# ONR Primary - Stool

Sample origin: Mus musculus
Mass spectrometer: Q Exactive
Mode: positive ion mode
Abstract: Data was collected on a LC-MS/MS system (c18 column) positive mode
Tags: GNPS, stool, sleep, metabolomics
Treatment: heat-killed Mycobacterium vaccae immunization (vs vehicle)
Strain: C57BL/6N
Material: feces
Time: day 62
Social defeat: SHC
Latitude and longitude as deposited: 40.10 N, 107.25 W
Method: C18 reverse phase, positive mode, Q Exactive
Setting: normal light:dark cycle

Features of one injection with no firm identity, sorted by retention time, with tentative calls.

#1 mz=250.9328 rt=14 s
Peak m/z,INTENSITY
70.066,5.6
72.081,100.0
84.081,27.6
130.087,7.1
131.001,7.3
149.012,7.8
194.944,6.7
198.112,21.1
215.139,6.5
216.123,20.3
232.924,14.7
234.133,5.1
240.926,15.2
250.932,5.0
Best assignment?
Likely inorganic or metal-containing ion. This scan alone may not settle the call. Confidence 0.78.

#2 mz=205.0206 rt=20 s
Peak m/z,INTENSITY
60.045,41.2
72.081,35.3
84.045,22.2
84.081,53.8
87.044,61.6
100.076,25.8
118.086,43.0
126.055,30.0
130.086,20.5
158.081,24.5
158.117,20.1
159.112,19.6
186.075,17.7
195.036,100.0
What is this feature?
No confident match or formula.

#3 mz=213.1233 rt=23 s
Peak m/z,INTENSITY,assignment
70.065,26.0,C4H8N+ (C6H9NO3 lost)
72.081,6.2,C4H10N+ (C6H7NO3 lost)
81.034,4.0,C5H5O+ (C5H12N2O2 lost)
84.081,10.0,C5H10N+ (C5H7NO3 lost)
86.097,5.8,C5H12N+ (C5H5NO3 lost)
110.071,4.7,
116.071,6.4,C5H10NO2+ (C5H7NO lost)
123.092,14.2,C7H11N2+ (C3H6O3 lost)
168.066,3.6,C8H10NO3+ (C2H7N lost)
168.101,5.0,C9H14NO2+ (CH3NO lost)
170.081,3.9,C8H12NO3+ (C2H5N lost)
195.112,7.2,C10H15N2O2+ (H2O lost)
203.051,9.2,
213.123,100.0,C10H17N2O3+ (precursor)
Which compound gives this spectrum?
C10H17N2O3+; most likely C10H16N2O3 as [M+H]+. No structure assigned. This scan alone may not settle the call. Confidence 0.90.
Candidates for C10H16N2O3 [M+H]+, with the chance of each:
- Pro-Pro, O=C(O)C1CCCN1C(=O)C1CCCN1, p=45%
- 2-cyclopropyl-2-(pyrrolidine-2-carbonylamino)acetic acid, O=C(NC(C(=O)O)C1CC1)C1CCCN1, p=3%
- not listed, p=52%
